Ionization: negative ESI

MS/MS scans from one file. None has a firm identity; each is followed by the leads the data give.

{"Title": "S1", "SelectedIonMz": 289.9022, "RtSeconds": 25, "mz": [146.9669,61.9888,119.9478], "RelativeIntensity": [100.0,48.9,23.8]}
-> Likely inorganic or metal-containing ion.

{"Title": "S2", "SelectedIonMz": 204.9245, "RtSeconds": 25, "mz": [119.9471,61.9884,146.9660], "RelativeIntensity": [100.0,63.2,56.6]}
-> Likely inorganic or metal-containing ion.

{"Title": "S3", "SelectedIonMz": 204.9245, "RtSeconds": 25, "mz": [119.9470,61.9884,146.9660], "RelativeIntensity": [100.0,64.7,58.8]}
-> Likely inorganic or metal-containing ion.

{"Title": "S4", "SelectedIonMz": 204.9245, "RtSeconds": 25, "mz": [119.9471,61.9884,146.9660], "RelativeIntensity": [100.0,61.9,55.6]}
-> Likely inorganic or metal-containing ion.

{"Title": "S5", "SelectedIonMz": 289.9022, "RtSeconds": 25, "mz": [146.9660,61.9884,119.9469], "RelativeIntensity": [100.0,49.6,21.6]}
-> Likely inorganic or metal-containing ion.

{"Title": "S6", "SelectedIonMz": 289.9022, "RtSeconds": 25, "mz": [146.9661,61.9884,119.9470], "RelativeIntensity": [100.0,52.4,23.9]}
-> Likely inorganic or metal-containing ion.

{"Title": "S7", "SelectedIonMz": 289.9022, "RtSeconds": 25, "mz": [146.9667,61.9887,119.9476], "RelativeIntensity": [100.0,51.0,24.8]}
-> Likely inorganic or metal-containing ion.

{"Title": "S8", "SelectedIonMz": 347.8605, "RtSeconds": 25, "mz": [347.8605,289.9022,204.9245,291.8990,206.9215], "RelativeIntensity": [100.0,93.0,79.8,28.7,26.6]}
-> Likely inorganic or metal-containing ion.

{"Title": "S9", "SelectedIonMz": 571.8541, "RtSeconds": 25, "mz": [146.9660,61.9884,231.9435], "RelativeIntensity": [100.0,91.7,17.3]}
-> Likely salt cluster ion: N7O21Na6-.

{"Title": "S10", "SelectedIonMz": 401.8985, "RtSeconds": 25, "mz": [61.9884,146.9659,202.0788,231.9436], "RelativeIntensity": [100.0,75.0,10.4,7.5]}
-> Likely salt cluster ion: N5O15Na4-.

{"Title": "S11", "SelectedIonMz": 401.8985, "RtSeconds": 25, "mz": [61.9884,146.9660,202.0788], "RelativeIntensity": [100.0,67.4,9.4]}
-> Likely salt cluster ion: N5O15Na4-. A better scan would help confirm this.

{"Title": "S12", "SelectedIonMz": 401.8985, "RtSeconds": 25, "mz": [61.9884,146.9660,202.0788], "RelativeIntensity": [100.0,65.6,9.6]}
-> Likely salt cluster ion: N5O15Na4-. A better scan would help confirm this.

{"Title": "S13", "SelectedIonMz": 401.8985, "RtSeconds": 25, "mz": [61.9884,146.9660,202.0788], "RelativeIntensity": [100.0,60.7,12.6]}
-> Likely salt cluster ion: N5O15Na4-. A better scan would help confirm this.

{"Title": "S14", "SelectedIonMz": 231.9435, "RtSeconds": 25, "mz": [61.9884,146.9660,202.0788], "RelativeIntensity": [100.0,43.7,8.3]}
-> Likely salt cluster ion: N3O9Na2-.

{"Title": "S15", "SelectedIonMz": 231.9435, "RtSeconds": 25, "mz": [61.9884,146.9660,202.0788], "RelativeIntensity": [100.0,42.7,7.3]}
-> Likely salt cluster ion: N3O9Na2-.
